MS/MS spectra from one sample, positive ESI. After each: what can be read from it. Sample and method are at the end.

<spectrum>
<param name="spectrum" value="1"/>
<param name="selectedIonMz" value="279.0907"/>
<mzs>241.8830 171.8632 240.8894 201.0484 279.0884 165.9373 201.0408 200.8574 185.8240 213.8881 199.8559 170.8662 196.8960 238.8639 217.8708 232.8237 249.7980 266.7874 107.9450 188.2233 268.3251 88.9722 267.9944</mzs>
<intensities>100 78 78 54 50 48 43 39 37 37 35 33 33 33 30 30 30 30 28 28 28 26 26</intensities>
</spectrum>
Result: Best ion formula, uncertain: C18H16OP+. A better scan would help confirm this. Much of the strong signal is not assigned to this ion. RT 877 s. CE 10.

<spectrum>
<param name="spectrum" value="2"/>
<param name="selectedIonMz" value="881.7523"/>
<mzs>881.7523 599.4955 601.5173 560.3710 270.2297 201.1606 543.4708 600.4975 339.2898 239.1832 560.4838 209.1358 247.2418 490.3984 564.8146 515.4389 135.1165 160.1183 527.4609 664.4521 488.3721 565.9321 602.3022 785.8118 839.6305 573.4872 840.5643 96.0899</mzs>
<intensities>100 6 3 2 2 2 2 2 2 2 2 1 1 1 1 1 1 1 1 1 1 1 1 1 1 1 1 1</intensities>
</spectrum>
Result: Best ion formula, uncertain: C57H101O6+. A better scan would help confirm this. RT 825 s. CE 10.

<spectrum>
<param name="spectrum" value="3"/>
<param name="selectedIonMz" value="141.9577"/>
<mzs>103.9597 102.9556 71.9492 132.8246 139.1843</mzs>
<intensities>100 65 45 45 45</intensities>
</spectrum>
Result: Likely inorganic or metal-containing ion. A better scan would help confirm this. Confidence 0.78. RT 834 s. CE 10.

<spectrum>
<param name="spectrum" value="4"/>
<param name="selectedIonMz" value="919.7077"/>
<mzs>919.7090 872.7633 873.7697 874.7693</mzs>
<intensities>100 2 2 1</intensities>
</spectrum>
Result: Ion formula C57H100KO6+; adduct and structure open. This ion alone may not settle the call. RT 807 s. CE 10.

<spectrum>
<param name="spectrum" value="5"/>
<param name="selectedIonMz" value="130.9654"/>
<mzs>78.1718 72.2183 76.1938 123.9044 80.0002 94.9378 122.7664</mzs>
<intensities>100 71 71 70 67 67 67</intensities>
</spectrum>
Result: Likely inorganic or metal-containing ion. A better scan would help confirm this. Confidence 0.75. RT 841 s. CE 10.

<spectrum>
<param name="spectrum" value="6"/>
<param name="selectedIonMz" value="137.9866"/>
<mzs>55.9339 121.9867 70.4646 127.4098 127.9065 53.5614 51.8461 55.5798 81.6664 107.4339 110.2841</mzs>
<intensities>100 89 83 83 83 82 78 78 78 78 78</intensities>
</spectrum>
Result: Likely inorganic or metal-containing ion. A better scan would help confirm this. Confidence 0.78. RT 863 s. CE 10.

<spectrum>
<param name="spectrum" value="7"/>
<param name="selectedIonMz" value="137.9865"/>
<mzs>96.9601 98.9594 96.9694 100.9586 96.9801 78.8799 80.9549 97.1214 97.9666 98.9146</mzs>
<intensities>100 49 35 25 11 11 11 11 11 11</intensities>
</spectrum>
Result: Likely inorganic or metal-containing ion. A better scan would help confirm this. Confidence 0.78. RT 838 s. CE 10.

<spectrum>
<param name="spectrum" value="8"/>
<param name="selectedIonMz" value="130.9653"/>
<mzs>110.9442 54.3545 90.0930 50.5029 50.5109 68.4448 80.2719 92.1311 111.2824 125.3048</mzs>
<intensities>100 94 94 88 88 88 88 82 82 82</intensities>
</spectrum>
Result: Likely inorganic or metal-containing ion. A better scan would help confirm this. Confidence 0.69. RT 856 s. CE 10.

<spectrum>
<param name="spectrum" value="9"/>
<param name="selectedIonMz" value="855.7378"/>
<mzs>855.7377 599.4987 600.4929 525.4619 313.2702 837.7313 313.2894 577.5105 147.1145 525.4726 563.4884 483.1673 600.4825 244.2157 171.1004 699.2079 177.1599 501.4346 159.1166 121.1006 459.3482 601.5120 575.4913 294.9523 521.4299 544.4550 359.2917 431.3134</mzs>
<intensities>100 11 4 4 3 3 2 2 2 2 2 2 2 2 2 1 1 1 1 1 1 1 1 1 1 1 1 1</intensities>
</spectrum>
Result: Likely formula C55H98O6 ([M+H]+, ion C55H99O6+). RT 825 s. CE 10.

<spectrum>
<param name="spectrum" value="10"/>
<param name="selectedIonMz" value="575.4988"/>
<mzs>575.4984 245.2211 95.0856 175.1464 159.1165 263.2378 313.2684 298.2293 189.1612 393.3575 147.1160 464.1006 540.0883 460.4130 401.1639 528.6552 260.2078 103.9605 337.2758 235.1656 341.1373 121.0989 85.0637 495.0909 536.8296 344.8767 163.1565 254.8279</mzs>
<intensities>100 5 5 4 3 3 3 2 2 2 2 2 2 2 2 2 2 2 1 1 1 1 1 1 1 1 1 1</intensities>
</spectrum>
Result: Best ion formula, uncertain: C37H67O4+. RT 825 s. CE 10.

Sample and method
Instrument: Waters SYNAPT G2-S
